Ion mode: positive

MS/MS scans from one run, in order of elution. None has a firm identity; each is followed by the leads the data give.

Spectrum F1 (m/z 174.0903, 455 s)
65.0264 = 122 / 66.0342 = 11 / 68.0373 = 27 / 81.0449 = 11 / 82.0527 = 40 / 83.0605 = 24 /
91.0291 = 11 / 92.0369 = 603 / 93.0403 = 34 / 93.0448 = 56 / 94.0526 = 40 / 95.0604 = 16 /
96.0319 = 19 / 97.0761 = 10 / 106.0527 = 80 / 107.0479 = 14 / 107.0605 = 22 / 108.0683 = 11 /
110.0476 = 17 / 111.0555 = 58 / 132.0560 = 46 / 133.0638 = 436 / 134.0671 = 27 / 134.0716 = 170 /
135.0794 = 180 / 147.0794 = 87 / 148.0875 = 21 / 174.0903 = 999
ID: Precursor loses HCN to 147.0794. By mass alone: 134.0716 C7H8N3+, 132.0560 C7H6N3+.

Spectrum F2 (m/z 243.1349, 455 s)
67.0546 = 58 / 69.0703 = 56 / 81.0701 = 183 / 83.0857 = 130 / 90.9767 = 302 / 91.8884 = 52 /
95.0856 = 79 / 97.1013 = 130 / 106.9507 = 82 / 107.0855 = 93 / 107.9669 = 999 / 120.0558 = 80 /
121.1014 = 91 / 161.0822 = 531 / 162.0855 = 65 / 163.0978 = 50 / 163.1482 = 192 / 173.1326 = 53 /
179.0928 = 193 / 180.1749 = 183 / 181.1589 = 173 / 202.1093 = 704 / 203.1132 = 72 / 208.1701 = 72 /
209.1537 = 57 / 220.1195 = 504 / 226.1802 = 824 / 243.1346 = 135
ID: Ion formula probably C12H15N6+. This ion alone may not settle the call. Some main peaks are unassigned, so the spectrum may be mixed.

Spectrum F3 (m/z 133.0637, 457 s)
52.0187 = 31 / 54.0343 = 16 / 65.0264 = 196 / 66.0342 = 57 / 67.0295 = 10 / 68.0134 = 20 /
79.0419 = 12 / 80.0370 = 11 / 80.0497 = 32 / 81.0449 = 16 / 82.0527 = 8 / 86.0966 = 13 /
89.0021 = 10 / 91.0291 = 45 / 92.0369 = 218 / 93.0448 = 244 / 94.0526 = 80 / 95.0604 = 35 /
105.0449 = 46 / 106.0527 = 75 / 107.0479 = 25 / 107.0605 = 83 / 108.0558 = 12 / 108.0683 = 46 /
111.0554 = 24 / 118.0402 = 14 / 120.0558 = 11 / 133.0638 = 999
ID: Precursor loses HCN to 106.0527. By mass alone: 118.0402 C6H4N3+, 105.0449 C6H5N2+, 93.0448 C5H5N2+, 91.0291 C5H3N2+, 86.0966 C5H12N+, 66.0342 C4H4N+.

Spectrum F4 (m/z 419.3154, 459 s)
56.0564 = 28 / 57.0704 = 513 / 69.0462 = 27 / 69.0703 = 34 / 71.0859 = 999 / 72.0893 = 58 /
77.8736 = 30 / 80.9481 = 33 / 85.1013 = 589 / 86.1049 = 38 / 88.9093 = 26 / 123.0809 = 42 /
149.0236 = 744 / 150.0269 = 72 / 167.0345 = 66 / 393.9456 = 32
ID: Tentative formulas, best first: C26H43O4+ (score 0.90, explains 70%). Under C26H43O4+: main product ions: 167.0345 C8H7O4+, 149.0236 C8H5O3+, 123.0809 C8H11O+, 85.1013 C6H13+, 71.0859 C5H11+, 57.0704 C4H9+.

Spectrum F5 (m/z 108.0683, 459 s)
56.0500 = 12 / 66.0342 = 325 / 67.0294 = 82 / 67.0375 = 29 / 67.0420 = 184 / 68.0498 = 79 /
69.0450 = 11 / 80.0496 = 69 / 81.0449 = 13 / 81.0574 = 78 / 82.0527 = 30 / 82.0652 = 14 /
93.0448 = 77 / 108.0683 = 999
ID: Precursor loses HCN to 81.0574. By mass alone: 93.0448 C5H5N2+, 80.0496 C5H6N+, 68.0498 C4H6N+, 67.0294 C3H3N2+, 66.0342 C4H4N+.

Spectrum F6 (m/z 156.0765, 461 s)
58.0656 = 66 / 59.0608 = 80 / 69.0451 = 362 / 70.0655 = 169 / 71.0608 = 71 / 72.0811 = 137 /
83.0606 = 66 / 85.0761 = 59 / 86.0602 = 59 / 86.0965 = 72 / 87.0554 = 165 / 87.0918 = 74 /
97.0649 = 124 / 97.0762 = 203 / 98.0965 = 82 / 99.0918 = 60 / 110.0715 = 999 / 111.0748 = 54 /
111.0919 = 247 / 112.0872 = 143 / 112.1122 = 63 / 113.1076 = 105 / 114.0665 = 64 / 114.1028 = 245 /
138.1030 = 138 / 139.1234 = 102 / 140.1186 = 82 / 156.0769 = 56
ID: Tentatively histidine, NC(Cc1c[nH]cn1)C(=O)O (C6H9N3O2, [M+H]+).
Structure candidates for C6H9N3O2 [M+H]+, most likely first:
- histidine, NC(Cc1c[nH]cn1)C(=O)O: 0.63
- none of these: 0.37
Assigned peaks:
- m/z 156.0769 C6H10N3O2+ (precursor)
- m/z 114.0665 C4H8N3O+
- m/z 112.0872 C5H10N3+
- m/z 110.0715 C5H8N3+
- m/z 97.0762 C5H9N2+
- m/z 87.0554 C3H7N2O+
- m/z 86.0602 C4H8NO+
- m/z 85.0761 C4H9N2+
- m/z 83.0606 C4H7N2+
- m/z 72.0811 C4H10N+
- m/z 71.0608 C3H7N2+
- m/z 70.0655 C4H8N+
- m/z 69.0451 C3H5N2+
- m/z 59.0608 C2H7N2+
- m/z 58.0656 C3H8N+

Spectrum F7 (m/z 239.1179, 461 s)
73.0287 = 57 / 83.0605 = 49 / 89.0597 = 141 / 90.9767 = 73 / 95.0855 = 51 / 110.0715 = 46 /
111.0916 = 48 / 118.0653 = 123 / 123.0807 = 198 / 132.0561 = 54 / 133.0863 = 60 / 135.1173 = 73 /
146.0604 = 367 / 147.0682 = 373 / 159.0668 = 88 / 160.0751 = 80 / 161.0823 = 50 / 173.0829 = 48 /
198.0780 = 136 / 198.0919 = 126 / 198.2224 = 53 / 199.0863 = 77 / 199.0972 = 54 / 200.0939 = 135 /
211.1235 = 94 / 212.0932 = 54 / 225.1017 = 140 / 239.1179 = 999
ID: Ion formula probably C15H15N2O+.
Assigned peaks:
- m/z 239.1179 C15H15N2O+ (precursor)
- m/z 225.1017 C14H13N2O+
- m/z 211.1235 C14H15N2+
- m/z 200.0939 C12H12N2O+•
- m/z 199.0863 C12H11N2O+
- m/z 198.0919 C13H12NO+
- m/z 173.0829 C11H11NO+•
- m/z 160.0751 C10H10NO+
- m/z 147.0682 C9H9NO+•
- m/z 146.0604 C9H8NO+
- m/z 123.0807 C8H11O+
- m/z 118.0653 C8H8N+
- m/z 95.0855 C7H11+
- m/z 83.0605 C4H7N2+

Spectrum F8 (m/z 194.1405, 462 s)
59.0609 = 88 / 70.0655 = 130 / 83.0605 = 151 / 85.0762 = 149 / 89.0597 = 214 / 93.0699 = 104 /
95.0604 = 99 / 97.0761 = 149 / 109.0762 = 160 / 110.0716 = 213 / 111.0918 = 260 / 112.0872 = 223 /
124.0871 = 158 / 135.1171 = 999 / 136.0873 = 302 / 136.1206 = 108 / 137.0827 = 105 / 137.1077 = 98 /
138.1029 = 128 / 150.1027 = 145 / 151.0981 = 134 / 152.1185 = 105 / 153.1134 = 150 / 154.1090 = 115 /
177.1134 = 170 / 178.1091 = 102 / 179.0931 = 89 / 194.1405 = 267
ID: Ion formula probably C9H16N5+. This ion alone may not settle the call.
Assigned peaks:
- m/z 194.1405 C9H16N5+ (precursor)
- m/z 178.1091 C8H12N5+
- m/z 154.1090 C6H12N5+
- m/z 153.1134 C7H13N4+
- m/z 152.1185 C8H14N3+
- m/z 151.0981 C7H11N4+
- m/z 150.1027 C8H12N3+
- m/z 138.1029 C7H12N3+
- m/z 137.1077 C8H13N2+
- m/z 137.0827 C6H9N4+
- m/z 136.0873 C7H10N3+
- m/z 124.0871 C6H10N3+
- m/z 112.0872 C5H10N3+
- m/z 111.0918 C6H11N2+
- m/z 110.0716 C5H8N3+
- m/z 109.0762 C6H9N2+
- m/z 97.0761 C5H9N2+
- m/z 95.0604 C5H7N2+
- m/z 85.0762 C4H9N2+
- m/z 83.0605 C4H7N2+
- m/z 70.0655 C4H8N+
- m/z 59.0609 C2H7N2+

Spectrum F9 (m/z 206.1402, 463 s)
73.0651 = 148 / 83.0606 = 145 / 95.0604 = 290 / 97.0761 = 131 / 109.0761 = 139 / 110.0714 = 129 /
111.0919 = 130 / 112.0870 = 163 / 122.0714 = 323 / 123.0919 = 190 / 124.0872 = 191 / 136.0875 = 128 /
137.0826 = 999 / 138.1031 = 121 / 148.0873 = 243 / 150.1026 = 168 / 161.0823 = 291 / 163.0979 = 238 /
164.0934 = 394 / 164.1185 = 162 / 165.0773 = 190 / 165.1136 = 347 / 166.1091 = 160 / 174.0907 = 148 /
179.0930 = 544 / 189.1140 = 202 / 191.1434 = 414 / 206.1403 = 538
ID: Ion formula probably C10H16N5+.
Assigned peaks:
- m/z 206.1403 C10H16N5+ (precursor)
- m/z 189.1140 C10H13N4+
- m/z 174.0907 C9H10N4+•
- m/z 166.1091 C7H12N5+
- m/z 165.1136 C8H13N4+
- m/z 164.1185 C9H14N3+
- m/z 164.0934 C7H10N5+
- m/z 163.0979 C8H11N4+
- m/z 161.0823 C8H9N4+
- m/z 150.1026 C8H12N3+
- m/z 148.0873 C8H10N3+
- m/z 138.1031 C7H12N3+
- m/z 137.0826 C6H9N4+
- m/z 136.0875 C7H10N3+
- m/z 124.0872 C6H10N3+
- m/z 123.0919 C7H11N2+
- m/z 122.0714 C6H8N3+
- m/z 112.0870 C5H10N3+
- m/z 111.0919 C6H11N2+
- m/z 110.0714 C5H8N3+
- m/z 109.0761 C6H9N2+
- m/z 97.0761 C5H9N2+
- m/z 95.0604 C5H7N2+
- m/z 83.0606 C4H7N2+

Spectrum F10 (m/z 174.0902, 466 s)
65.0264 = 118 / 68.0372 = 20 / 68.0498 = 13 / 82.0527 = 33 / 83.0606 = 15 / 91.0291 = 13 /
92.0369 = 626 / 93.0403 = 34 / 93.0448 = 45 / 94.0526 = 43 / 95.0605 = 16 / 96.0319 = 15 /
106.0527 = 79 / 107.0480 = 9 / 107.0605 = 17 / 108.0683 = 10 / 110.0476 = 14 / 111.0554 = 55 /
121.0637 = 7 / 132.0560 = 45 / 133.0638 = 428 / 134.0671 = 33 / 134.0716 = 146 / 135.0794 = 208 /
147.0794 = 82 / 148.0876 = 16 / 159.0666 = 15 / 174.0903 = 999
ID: Precursor loses HCN to 147.0794. By mass alone: 134.0716 C7H8N3+, 132.0560 C7H6N3+.

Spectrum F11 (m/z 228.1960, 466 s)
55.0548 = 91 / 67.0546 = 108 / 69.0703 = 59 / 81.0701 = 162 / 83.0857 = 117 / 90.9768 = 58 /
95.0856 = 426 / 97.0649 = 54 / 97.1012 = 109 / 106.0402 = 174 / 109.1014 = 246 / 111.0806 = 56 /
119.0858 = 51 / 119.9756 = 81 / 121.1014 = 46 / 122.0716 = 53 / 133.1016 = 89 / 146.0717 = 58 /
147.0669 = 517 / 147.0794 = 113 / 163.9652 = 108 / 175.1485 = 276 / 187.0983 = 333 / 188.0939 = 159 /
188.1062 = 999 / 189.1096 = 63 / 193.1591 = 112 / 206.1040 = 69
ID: Ion formula probably C13H26NO2+. Some main peaks are unassigned, so the spectrum may be mixed.

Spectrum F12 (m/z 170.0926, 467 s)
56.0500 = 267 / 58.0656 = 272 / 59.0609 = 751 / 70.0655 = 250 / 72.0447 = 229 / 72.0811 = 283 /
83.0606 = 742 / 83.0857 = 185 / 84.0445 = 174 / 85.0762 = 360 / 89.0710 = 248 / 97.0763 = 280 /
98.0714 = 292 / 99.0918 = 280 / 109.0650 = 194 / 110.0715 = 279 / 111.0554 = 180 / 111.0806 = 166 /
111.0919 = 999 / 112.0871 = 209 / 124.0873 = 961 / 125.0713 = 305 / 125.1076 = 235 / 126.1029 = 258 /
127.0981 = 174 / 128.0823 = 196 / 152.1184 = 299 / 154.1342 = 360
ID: Ion C7H12N3O2+, likely [M+H]+ of C7H11N3O2; structure open.
Structure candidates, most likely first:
- 1-Methyl-L-histidine, Cn1cnc(CC(N)C(=O)O)c1 as [M+H]+: 0.06
- 3-methylhistidine, C[n+]1c[nH]cc1CC(N)C(=O)O as [M+H]+: 0.06
- 2-(1H-imidazol-5-ylmethylamino)propanoic acid, CC(NCc1cnc[nH]1)C(=O)O as [M+H]+: 0.04
- none of these: 0.84
Assigned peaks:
- m/z 128.0823 C5H10N3O+
- m/z 126.1029 C6H12N3+
- m/z 125.0713 C6H9N2O+
- m/z 124.0873 C6H10N3+
- m/z 112.0871 C5H10N3+
- m/z 111.0919 C6H11N2+
- m/z 111.0554 C5H7N2O+
- m/z 110.0715 C5H8N3+
- m/z 99.0918 C5H11N2+
- m/z 98.0714 C4H8N3+
- m/z 97.0763 C5H9N2+
- m/z 89.0710 C3H9N2O+
- m/z 85.0762 C4H9N2+
- m/z 84.0445 C4H6NO+
- m/z 83.0857 C6H11+
- m/z 83.0606 C4H7N2+
- m/z 72.0811 C4H10N+
- m/z 72.0447 C3H6NO+
- m/z 70.0655 C4H8N+
- m/z 59.0609 C2H7N2+
- m/z 58.0656 C3H8N+
- m/z 56.0500 C3H6N+

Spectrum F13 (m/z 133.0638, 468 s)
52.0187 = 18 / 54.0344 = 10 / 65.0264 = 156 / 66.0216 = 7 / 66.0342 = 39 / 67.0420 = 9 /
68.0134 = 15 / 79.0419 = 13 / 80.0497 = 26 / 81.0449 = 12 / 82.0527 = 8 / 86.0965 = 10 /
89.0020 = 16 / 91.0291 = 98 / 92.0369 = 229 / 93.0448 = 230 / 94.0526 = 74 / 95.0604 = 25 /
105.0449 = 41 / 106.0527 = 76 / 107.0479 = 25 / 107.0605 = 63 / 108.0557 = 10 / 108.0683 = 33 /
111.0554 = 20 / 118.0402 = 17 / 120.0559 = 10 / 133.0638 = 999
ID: Precursor loses HCN to 106.0527. By mass alone: 118.0402 C6H4N3+, 105.0449 C6H5N2+, 93.0448 C5H5N2+, 91.0291 C5H3N2+, 66.0342 C4H4N+.

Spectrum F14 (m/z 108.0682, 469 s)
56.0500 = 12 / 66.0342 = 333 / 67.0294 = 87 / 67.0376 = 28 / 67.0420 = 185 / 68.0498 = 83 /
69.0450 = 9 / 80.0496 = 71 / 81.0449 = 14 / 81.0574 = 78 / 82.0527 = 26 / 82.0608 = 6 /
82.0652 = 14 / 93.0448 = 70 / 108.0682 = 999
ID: Precursor loses HCN to 81.0574. By mass alone: 93.0448 C5H5N2+, 80.0496 C5H6N+, 68.0498 C4H6N+, 67.0294 C3H3N2+, 66.0342 C4H4N+.

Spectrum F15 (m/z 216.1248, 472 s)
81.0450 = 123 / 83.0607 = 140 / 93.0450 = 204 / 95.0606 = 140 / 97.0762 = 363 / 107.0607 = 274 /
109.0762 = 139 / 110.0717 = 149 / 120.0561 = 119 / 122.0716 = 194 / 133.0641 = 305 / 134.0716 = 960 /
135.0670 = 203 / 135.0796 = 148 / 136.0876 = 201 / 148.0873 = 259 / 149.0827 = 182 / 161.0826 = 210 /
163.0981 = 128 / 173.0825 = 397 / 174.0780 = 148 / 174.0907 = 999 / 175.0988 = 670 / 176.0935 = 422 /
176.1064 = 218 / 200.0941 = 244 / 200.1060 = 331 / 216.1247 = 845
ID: The ion is C11H14N5+. A better scan would help confirm this.
Assigned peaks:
- m/z 216.1247 C11H14N5+ (precursor)
- m/z 200.1060 C11H12N4+•
- m/z 200.0941 C10H10N5+
- m/z 176.1064 C9H12N4+•
- m/z 176.0935 C8H10N5+
- m/z 175.0988 C9H11N4+
- m/z 174.0907 C9H10N4+•
- m/z 174.0780 C8H8N5+
- m/z 173.0825 C9H9N4+
- m/z 163.0981 C8H11N4+
- m/z 161.0826 C8H9N4+
- m/z 149.0827 C7H9N4+
- m/z 148.0873 C8H10N3+
- m/z 136.0876 C7H10N3+
- m/z 135.0796 C7H9N3+•
- m/z 135.0670 C6H7N4+
- m/z 134.0716 C7H8N3+
- m/z 133.0641 C7H7N3+•
- m/z 122.0716 C6H8N3+
- m/z 120.0561 C6H6N3+
- m/z 110.0717 C5H8N3+
- m/z 109.0762 C6H9N2+
- m/z 107.0607 C6H7N2+
- m/z 97.0762 C5H9N2+
- m/z 95.0606 C5H7N2+
- m/z 93.0450 C5H5N2+
- m/z 83.0607 C4H7N2+
- m/z 81.0450 C4H5N2+

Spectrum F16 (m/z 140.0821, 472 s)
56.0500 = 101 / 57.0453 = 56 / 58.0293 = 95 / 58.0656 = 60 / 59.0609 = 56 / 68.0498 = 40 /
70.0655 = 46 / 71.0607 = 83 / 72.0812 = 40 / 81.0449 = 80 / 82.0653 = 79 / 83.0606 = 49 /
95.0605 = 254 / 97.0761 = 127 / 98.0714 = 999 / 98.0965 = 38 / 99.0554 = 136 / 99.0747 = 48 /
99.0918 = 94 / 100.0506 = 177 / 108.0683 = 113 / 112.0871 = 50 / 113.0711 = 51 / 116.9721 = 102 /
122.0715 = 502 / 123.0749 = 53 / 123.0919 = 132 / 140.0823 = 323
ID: Ion C6H10N3O+, likely [M+H]+ of C6H9N3O; structure open.
Assigned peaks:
- m/z 140.0823 C6H10N3O+ (precursor)
- m/z 122.0715 C6H8N3+
- m/z 113.0711 C5H9N2O+
- m/z 112.0871 C5H10N3+
- m/z 100.0506 C3H6N3O+
- m/z 99.0554 C4H7N2O+
- m/z 98.0714 C4H8N3+
- m/z 97.0761 C5H9N2+
- m/z 95.0605 C5H7N2+
- m/z 83.0606 C4H7N2+
- m/z 82.0653 C5H8N+
- m/z 81.0449 C4H5N2+
- m/z 72.0812 C4H10N+
- m/z 71.0607 C3H7N2+
- m/z 70.0655 C4H8N+
- m/z 59.0609 C2H7N2+
- m/z 58.0656 C3H8N+
- m/z 58.0293 C2H4NO+
- m/z 57.0453 C2H5N2+
- m/z 56.0500 C3H6N+

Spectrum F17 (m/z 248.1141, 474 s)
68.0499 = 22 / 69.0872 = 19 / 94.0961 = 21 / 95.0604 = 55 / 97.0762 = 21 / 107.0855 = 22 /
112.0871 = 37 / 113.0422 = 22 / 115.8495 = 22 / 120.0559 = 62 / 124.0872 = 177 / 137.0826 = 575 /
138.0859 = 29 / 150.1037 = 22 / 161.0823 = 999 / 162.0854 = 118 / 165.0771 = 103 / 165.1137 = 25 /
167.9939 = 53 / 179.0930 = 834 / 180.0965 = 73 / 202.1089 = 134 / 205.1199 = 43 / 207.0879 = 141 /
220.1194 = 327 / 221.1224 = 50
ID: Ion formula probably C11H14N5O2+.
Assigned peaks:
- m/z 220.1194 C10H14N5O+
- m/z 207.0879 C9H11N4O2+
- m/z 202.1089 C10H12N5+
- m/z 179.0930 C8H11N4O+
- m/z 165.0771 C7H9N4O+
- m/z 161.0823 C8H9N4+
- m/z 137.0826 C6H9N4+
- m/z 124.0872 C6H10N3+
- m/z 120.0559 C6H6N3+
- m/z 95.0604 C5H7N2+

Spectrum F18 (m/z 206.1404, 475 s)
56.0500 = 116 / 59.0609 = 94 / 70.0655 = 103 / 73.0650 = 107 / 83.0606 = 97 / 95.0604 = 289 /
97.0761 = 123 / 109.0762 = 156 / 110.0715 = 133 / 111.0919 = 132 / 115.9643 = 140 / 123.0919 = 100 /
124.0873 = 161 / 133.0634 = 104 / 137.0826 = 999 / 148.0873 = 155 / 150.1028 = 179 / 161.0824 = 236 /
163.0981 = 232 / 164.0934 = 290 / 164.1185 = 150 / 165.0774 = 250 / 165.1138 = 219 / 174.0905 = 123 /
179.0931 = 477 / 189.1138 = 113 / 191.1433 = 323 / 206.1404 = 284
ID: Ion formula probably C10H16N5+.
Assigned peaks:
- m/z 206.1404 C10H16N5+ (precursor)
- m/z 189.1138 C10H13N4+
- m/z 174.0905 C9H10N4+•
- m/z 165.1138 C8H13N4+
- m/z 164.1185 C9H14N3+
- m/z 164.0934 C7H10N5+
- m/z 163.0981 C8H11N4+
- m/z 161.0824 C8H9N4+
- m/z 150.1028 C8H12N3+
- m/z 148.0873 C8H10N3+
- m/z 137.0826 C6H9N4+
- m/z 133.0634 C7H7N3+•
- m/z 124.0873 C6H10N3+
- m/z 123.0919 C7H11N2+
- m/z 111.0919 C6H11N2+
- m/z 110.0715 C5H8N3+
- m/z 109.0762 C6H9N2+
- m/z 97.0761 C5H9N2+
- m/z 95.0604 C5H7N2+
- m/z 83.0606 C4H7N2+
- m/z 70.0655 C4H8N+
- m/z 59.0609 C2H7N2+
- m/z 56.0500 C3H6N+

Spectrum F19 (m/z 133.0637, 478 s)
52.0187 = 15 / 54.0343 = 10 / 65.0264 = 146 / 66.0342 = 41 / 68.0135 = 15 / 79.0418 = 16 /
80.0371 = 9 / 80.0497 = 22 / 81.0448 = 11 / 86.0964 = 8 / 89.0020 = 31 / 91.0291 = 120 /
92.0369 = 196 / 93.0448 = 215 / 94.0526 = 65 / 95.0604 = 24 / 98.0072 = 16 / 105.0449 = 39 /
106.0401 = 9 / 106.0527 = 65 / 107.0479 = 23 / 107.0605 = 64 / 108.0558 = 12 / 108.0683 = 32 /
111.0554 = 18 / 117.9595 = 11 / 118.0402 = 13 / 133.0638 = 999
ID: Precursor loses HCN to 106.0527. By mass alone: 118.0402 C6H4N3+, 105.0449 C6H5N2+, 93.0448 C5H5N2+, 91.0291 C5H3N2+, 66.0342 C4H4N+.
